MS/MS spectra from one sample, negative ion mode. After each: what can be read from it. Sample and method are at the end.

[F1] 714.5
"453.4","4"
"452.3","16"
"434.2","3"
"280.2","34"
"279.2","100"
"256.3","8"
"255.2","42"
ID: Best ion formula, uncertain: C39H73NO8P-. This spectrum alone may not be enough to confirm it.

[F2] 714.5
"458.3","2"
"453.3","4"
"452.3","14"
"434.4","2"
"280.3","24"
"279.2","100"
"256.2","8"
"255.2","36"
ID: Best ion formula, uncertain: C39H73NO8P-. This spectrum alone may not be enough to confirm it.

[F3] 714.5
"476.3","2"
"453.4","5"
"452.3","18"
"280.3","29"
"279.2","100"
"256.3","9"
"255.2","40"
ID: Best ion formula, uncertain: C39H73NO8P-. This spectrum alone may not be enough to confirm it. Estimated probability 0.56.

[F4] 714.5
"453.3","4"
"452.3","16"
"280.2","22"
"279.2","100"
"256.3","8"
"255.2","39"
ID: Best ion formula, uncertain: C39H73NO8P-. This spectrum alone may not be enough to confirm it.

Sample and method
Instrument: LTQ-FT
